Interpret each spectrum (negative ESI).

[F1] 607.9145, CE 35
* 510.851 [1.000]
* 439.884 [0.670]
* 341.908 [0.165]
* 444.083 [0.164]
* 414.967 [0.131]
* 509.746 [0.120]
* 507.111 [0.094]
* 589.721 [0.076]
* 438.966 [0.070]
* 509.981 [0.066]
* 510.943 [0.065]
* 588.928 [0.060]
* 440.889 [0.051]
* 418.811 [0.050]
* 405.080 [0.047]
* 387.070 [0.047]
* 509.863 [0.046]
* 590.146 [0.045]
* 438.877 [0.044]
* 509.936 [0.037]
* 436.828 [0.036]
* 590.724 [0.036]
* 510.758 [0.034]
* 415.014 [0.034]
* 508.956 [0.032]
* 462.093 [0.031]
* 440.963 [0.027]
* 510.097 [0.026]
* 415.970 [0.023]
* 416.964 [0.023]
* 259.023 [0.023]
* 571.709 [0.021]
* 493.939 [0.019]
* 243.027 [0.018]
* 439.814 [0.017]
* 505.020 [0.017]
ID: Reads as inorganic or metal-containing ion. Estimated probability 0.65.

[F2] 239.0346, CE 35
* 124.007 [1.000] = C2H6NO3S- (loss of C4H5NO3)
* 221.849 [0.024]
* 220.848 [0.014]
* 125.010 [0.013]
ID: Tentative composition C6H11N2O6S-. Estimated probability 0.64.

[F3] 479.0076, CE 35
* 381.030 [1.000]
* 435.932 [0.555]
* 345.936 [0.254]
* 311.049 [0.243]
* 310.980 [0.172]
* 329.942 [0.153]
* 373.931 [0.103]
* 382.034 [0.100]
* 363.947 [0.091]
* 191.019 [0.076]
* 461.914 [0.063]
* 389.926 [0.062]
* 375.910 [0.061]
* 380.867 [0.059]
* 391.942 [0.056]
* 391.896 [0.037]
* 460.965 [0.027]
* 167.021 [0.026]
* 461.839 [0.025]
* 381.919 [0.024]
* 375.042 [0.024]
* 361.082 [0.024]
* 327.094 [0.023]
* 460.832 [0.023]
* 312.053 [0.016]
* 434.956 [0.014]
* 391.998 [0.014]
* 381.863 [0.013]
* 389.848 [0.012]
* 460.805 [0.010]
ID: Reads as inorganic or metal-containing ion. Estimated probability 0.65.

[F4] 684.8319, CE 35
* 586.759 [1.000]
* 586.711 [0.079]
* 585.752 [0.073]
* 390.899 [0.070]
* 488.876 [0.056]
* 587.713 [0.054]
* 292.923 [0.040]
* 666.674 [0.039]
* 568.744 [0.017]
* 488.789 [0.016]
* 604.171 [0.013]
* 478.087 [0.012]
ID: Reads as inorganic or metal-containing ion. Estimated probability 0.65.

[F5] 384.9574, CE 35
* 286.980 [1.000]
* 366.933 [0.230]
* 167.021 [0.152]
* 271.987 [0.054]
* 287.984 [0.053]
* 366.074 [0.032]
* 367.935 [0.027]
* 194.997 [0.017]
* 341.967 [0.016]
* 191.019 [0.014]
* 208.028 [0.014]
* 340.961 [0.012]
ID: Reads as inorganic or metal-containing ion. Estimated probability 0.65.

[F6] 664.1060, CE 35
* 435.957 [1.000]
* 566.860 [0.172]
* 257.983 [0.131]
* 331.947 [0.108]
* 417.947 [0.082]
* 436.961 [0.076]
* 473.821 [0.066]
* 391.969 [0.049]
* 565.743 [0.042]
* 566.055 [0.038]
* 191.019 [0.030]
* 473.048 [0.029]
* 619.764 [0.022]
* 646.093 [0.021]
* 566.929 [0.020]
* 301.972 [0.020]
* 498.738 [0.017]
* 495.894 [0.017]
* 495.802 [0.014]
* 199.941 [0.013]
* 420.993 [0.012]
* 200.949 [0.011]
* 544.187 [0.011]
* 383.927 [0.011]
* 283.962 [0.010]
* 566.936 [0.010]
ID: Reads as inorganic or metal-containing ion. Estimated probability 0.80.

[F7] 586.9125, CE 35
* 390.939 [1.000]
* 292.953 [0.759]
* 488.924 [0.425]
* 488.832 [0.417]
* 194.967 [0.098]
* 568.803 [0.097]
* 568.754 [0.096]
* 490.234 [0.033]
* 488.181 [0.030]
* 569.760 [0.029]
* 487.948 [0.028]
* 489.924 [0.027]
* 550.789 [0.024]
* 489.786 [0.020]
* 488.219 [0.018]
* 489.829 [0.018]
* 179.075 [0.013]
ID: Reads as inorganic or metal-containing ion. Estimated probability 0.65.

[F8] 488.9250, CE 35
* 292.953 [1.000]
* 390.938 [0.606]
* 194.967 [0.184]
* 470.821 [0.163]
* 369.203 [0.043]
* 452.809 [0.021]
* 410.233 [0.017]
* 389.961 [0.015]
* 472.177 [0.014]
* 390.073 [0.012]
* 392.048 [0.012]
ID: Reads as inorganic or metal-containing ion. Estimated probability 0.65.

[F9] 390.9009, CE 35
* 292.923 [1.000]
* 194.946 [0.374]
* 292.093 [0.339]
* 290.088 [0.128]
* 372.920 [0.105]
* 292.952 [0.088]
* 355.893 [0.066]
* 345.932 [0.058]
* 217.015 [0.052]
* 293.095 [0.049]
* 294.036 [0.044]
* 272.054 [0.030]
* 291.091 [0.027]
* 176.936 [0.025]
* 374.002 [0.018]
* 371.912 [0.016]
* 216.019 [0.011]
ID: Reads as inorganic or metal-containing ion. Estimated probability 0.65.

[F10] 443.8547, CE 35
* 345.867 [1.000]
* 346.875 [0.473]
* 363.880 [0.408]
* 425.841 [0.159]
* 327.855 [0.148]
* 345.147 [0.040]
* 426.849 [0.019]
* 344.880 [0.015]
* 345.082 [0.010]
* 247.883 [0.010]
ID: Reads as inorganic or metal-containing ion. Estimated probability 0.65.

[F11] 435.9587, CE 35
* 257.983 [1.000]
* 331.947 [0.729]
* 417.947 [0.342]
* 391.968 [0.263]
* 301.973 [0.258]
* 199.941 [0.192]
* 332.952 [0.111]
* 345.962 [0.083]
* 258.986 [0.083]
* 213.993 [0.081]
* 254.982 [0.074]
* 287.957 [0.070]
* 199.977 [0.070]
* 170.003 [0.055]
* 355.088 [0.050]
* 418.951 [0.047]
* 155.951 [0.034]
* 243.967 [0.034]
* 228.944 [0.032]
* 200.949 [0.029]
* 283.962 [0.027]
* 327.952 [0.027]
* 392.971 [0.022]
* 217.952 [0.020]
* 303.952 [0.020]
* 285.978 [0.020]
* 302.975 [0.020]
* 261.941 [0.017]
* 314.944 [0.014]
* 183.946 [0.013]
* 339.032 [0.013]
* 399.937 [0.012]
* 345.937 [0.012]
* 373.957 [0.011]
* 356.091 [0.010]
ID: Reads as inorganic or metal-containing ion. Estimated probability 0.80.

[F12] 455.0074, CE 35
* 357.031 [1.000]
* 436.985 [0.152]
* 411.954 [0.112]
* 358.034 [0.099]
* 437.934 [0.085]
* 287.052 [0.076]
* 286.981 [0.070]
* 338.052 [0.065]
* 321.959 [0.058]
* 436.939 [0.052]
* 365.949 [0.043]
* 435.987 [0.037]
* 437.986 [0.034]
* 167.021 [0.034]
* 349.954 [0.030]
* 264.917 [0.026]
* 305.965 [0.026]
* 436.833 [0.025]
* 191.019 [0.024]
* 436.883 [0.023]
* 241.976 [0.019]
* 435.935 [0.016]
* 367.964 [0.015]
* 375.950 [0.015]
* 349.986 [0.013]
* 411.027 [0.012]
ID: Reads as inorganic or metal-containing ion. Estimated probability 0.65.

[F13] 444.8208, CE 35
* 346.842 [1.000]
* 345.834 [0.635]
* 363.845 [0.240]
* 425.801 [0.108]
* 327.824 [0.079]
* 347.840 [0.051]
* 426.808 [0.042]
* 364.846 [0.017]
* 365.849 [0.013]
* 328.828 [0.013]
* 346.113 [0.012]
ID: Reads as inorganic or metal-containing ion. Estimated probability 0.65.

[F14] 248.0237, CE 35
* 168.066 [1.000] = C8H10NO3- (loss of SO3)
* 96.960 [0.868] = HO4S- (loss of C8H9NO2)
* 230.012 [0.090] = C8H8NO5S- (loss of H2O)
* 169.070 [0.064]
* 191.019 [0.062]
* 150.056 [0.059] = C8H8NO2- (loss of H2O4S)
* 213.001 [0.017]
* 166.051 [0.013]
* 79.957 [0.012]
* 128.035 [0.010]
ID: Tentative composition C8H10NO6S-. Estimated probability 0.76.
Candidates for C8H11NO6S [M-H]-, with the chance of each: Norepinephrine sulfate, NCC(O)c1ccc(OS(=O)(=O)O)c(O)c1, p=39% | NCC(O)c1ccc(O)c(OS(=O)(=O)O)c1, p=6% | not listed, p=55%

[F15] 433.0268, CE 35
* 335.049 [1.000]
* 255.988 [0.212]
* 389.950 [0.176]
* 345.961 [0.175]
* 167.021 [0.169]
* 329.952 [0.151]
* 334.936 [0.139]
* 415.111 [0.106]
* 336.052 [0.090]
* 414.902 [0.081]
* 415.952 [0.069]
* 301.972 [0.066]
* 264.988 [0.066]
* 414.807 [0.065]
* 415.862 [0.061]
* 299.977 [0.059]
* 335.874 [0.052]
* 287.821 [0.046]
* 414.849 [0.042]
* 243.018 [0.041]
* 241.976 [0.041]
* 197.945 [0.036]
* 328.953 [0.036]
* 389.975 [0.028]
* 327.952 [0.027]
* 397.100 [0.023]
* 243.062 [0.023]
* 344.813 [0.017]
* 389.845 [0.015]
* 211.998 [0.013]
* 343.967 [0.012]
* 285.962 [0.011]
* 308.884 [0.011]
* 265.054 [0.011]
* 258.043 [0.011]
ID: Reads as inorganic or metal-containing ion. Estimated probability 0.65.

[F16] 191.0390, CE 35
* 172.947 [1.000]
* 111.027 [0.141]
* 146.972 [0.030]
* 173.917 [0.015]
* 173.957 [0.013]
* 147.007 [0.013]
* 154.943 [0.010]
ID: Reads as inorganic or metal-containing ion. Estimated probability 0.65.
